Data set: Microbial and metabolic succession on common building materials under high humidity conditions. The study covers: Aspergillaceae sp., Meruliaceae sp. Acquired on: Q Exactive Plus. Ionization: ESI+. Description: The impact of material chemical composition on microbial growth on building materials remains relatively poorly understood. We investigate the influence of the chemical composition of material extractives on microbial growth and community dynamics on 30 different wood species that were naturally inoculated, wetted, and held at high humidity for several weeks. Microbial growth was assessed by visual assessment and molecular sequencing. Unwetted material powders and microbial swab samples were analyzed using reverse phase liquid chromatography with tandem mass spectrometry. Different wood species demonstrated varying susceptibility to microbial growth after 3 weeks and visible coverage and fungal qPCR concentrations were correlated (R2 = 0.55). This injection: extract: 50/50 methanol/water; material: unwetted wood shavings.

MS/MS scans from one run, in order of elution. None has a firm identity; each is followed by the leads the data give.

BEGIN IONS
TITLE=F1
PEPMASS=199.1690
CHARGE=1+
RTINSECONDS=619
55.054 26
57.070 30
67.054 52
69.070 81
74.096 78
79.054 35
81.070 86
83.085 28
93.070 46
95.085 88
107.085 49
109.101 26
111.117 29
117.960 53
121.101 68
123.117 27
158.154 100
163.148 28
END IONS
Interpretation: Losses from the precursor: 2 H2O to 163.148. Assigned ions: 121.101 C9H13+, 95.085 C7H11+, 81.070 C6H9+, 69.070 C5H9+. Likely formula C12H22O2 ([M+H]+, ion C12H23O2+). (p = 0.93)

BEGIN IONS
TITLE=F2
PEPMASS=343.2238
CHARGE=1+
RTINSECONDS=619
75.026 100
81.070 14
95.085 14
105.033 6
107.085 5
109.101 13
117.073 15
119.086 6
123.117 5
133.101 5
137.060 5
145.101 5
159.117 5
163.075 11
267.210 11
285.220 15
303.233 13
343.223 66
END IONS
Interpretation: Tentative composition C20H32NaO3+. This ion alone may not settle the call.

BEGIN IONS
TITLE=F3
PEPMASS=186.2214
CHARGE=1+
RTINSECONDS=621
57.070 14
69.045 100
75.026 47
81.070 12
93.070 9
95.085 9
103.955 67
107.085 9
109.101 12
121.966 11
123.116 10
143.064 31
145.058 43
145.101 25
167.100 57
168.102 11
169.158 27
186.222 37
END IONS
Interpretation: Tentative composition C12H28N+. This scan alone may not settle the call. Much of the strong signal is not assigned to this ion.

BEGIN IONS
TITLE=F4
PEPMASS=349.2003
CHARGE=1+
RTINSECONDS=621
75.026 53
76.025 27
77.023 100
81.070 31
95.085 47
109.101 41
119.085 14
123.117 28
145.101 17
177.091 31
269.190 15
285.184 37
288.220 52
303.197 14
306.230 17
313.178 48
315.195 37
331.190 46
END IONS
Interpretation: Losses from the precursor: H2O to 331.190, 2 H2O to 313.178, CH2O2 + H2O to 285.184. Fragments: 331.190 C20H27O4+, 313.178 C20H25O3+, 285.184 C19H25O2+, 109.101 C8H13+, 95.085 C7H11+, 77.023 C2H5O3+. Likely formula C20H28O5 ([M+H]+, ion C20H29O5+). (p = 0.72)

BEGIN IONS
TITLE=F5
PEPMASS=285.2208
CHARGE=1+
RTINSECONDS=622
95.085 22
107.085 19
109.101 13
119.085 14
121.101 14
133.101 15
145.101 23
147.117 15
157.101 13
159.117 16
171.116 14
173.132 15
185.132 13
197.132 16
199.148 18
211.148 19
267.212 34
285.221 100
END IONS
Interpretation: Assigned ions: 145.101 C11H13+, 95.085 C7H11+. Ion formula C20H29O+; adduct and structure open. (p = 1.00)

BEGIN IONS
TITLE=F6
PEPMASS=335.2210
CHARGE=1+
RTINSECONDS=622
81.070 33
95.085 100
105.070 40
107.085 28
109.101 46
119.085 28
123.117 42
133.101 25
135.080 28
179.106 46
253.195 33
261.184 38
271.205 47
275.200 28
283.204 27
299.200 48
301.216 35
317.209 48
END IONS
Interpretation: Losses from the precursor: 2 H2O to 299.200, C2H4O2 to 275.200, CH2O2 + H2O to 271.205. Fragments: 299.200 C20H27O2+, 271.205 C19H27O+, 179.106 C11H15O2+, 123.117 C9H15+, 109.101 C8H13+, 95.085 C7H11+. Likely formula C20H30O4 ([M+H]+, ion C20H31O4+). (p = 0.73)

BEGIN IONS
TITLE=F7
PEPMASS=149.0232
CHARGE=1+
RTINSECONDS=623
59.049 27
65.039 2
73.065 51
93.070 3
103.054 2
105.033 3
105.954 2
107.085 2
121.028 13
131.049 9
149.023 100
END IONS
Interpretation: Losses from the precursor: CO to 121.028. Ion formula C8H5O3+; adduct and structure open. Possibly formed in the source.

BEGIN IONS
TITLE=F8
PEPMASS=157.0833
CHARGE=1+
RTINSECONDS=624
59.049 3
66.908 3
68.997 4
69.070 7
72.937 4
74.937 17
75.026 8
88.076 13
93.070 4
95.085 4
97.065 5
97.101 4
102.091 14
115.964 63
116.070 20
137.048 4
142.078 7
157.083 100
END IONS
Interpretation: Tentative composition C6H14NaO3+. This scan alone may not settle the call. Much of the strong signal is not assigned to this ion.

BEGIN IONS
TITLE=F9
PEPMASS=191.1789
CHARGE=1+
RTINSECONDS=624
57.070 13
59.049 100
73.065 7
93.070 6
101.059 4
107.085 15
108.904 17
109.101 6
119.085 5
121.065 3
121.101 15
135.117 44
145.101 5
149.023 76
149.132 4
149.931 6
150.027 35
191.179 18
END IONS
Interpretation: Losses from the precursor: C4H8 to 135.117. Tentative composition C14H23+. This scan alone may not settle the call. Much of the strong signal is not assigned to this ion.

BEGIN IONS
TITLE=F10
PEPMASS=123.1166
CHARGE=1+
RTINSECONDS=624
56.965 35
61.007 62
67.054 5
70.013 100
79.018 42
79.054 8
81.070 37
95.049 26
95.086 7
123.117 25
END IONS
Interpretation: Losses from the precursor: C3H6 to 81.070. Ion formula C9H15+; adduct and structure open. This scan alone may not settle the call.

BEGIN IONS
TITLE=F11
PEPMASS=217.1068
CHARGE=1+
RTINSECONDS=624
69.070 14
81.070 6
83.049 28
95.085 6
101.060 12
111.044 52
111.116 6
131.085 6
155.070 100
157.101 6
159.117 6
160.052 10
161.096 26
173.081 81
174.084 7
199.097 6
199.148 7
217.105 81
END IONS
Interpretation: Fragments: 173.081 C8H13O4+, 155.070 C8H11O3+, 111.044 C6H7O2+, 101.060 C5H9O2+, 83.049 C5H7O+, 69.070 C5H9+. Tentatively Lactone G (AA-DEG), O=C1CCCCC(=O)OCCOCCO1 or a related isomer (C10H16O5, [M+H]+). (p = 0.64).
Ranked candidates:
  0.45 Lactone G (AA-DEG), O=C1CCCCC(=O)OCCOCCO1 as [M+H]+
  0.07 bis(2-hydroxyethyl) hexanedioate, O=C(CCCCC(=O)OCCO)OCCO as [M+H-H2O]+
  0.06 6-[2-(2-hydroxyethoxy)ethoxy]-6-oxohexanoic acid, O=C(O)CCCCC(=O)OCCOCCO as [M+H-H2O]+
  0.42 not listed

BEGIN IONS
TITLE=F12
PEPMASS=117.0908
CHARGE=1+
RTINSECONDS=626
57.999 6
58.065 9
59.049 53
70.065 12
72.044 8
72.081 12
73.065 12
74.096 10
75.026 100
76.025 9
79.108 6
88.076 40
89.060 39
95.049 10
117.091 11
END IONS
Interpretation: The ion at 59.049 would be the monomer if this is a proton-bound dimer. Losses from the precursor: C2H4 to 89.060. Small ions: 89.060 C4H9O2+, 88.076 C4H10NO+, 59.049 C3H7O+.

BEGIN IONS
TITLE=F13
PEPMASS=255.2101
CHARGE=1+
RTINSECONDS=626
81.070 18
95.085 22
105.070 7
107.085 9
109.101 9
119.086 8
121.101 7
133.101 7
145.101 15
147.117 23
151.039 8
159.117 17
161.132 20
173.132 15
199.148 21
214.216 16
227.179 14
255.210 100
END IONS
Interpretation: Losses from the precursor: C2H4 to 227.179, C4H8 to 199.148. Likely formula C19H30O2 ([M+H-2H2O]+, ion C19H27+). (p = 0.74).
Ranked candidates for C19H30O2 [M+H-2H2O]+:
  0.08 CC12C=CCC1C1C(O)CC3CC(O)CCC3(C)C1CC2
  0.03 CC12CCC3C(CCC4CC(O)CCC43C)C1C=CC2O (in silico)
  0.89 not listed

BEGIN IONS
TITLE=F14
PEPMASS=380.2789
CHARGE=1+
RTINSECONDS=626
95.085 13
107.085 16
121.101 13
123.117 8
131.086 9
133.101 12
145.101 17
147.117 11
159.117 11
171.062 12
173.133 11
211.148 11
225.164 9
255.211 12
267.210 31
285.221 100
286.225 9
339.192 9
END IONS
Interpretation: Likely formula C22H34O4 ([M+NH4]+, ion C22H38NO4+). This scan alone may not settle the call. (p = 0.88)

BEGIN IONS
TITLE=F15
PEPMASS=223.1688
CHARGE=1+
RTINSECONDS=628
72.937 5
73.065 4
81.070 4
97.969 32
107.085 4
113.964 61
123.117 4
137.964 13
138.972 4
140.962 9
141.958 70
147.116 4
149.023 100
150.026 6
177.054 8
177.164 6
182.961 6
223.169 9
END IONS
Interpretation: Ion formula C14H23O2+; adduct and structure open. This scan alone may not settle the call. Much of the strong signal is not assigned to this ion.
